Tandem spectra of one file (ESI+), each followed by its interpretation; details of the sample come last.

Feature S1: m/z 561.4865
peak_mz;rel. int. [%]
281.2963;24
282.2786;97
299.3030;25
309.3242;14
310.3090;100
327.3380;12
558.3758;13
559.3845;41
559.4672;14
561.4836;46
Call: Tentative composition C36H65O4+. This scan alone may not settle the call. Some main peaks are unassigned, so the spectrum may be mixed. Elutes at 546 s.

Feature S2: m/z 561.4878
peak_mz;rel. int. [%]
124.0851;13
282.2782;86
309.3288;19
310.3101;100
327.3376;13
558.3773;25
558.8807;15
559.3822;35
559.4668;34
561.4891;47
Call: Tentative composition C36H65O4+. This scan alone may not settle the call. Some main peaks are unassigned, so the spectrum may be mixed. Elutes at 547 s.

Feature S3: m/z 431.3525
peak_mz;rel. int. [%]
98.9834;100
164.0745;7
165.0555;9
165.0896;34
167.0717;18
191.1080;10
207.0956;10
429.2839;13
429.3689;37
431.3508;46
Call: Tentative composition C28H47O3+. This scan alone may not settle the call. Some main peaks are unassigned, so the spectrum may be mixed. Elutes at 550 s.

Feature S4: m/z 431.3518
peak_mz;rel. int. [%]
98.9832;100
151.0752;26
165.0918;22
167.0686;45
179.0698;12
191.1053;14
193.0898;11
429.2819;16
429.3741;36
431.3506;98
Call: Tentative composition C28H47O3+. Elutes at 551 s.

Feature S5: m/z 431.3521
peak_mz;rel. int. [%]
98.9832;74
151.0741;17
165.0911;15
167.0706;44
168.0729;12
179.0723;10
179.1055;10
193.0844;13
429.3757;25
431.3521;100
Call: Tentative composition C28H47O3+. Elutes at 551 s.

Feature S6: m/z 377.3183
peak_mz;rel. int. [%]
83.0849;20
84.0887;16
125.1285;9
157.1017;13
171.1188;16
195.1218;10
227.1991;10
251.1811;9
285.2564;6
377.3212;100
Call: Ion formula C28H41+; adduct and structure open. This scan alone may not settle the call. Elutes at 552 s.

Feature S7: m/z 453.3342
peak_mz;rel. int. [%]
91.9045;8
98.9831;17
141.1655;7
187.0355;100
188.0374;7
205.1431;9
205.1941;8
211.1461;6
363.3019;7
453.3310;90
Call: Ranked ion formulas (unconfirmed): C23H50O6P+ 0.51. If right, neutral C23H49O6P, [M+H]+. Under C23H50O6P+: assigned ions: 363.3019 C20H44O3P+, 211.1461 C9H24O3P+, 205.1941 C15H25+, 187.0355 C4H12O6P+, 98.9831 H4O4P+. Elutes at 552 s.

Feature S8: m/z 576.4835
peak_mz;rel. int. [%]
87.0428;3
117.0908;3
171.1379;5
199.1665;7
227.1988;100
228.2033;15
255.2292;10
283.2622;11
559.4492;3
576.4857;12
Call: [M+NH4]+ of C32H62O7; a weak lead is CCCCCCCCCCCC(=O)OCCOCCOCCOCCOC(=O)CCCCCCCCCCC or something close to it. Likely class: Glycerolipids. Estimated probability 0.62. Elutes at 553 s.
Fragment ions: 171.1379: C10H19O2+; 227.1988: C14H27O2+; 283.2622: C18H35O2+; 576.4857: C32H66NO7+ (precursor)
Ranked candidates for C32H62O7 [M+NH4]+: CCCCCCCCCCCC(=O)OCCOCCOCCOCCOC(=O)CCCCCCCCCCC, p=0.62; not listed, p=0.38

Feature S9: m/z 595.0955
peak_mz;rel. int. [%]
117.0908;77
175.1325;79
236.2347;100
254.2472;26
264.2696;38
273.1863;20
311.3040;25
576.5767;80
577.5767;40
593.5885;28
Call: No confident match or formula. Elutes at 554 s.

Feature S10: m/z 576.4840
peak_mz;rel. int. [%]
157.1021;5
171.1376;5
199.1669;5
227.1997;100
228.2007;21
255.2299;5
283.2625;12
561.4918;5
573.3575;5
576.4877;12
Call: Tentative composition C32H66NO7+. This ion alone may not settle the call. Estimated probability 0.76. Elutes at 554 s.
Fragment ions: 171.1376: C10H19O2+; 227.1997: C14H27O2+; 255.2299: C16H31O2+; 283.2625: C18H35O2+; 576.4877: C32H66NO7+ (precursor)

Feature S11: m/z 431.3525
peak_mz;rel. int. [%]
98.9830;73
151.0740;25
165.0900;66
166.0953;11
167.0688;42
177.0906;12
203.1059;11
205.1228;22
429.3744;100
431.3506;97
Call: Tentative composition C28H47O3+. This scan alone may not settle the call. Elutes at 554 s.

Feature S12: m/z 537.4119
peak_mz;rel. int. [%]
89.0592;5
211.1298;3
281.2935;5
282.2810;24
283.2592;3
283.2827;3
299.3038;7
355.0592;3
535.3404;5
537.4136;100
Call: Tentative composition C30H58NaO6+. This ion alone may not settle the call. Elutes at 556 s.

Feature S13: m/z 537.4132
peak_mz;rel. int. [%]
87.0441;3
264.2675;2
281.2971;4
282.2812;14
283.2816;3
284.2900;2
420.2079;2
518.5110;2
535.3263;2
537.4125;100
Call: Tentative composition C30H58NaO6+. This ion alone may not settle the call. Elutes at 556 s.

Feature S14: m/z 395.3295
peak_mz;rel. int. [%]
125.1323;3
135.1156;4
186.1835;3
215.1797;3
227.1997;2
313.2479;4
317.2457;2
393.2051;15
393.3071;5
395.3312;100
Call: Small ions: 125.1323 C9H17+. Elutes at 556 s.

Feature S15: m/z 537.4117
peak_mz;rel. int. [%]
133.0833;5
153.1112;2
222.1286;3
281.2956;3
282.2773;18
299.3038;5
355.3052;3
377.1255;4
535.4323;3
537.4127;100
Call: Tentative composition C30H58NaO6+. This ion alone may not settle the call. Elutes at 557 s.

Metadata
Organism or sample type: Homo sapiens
Acquired on: maXis impact HD
Study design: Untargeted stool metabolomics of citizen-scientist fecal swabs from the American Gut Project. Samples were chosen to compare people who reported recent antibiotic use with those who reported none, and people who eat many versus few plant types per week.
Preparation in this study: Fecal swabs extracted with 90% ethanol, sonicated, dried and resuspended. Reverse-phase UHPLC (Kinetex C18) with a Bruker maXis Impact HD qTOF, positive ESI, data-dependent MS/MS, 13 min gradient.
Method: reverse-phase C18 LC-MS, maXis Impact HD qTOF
Extract: 90% ethanol-water
Material: stool (fecal swab)
Project: American Gut Phase 1 - Metabolomics
Tags: human, stool, fecal, metabolome
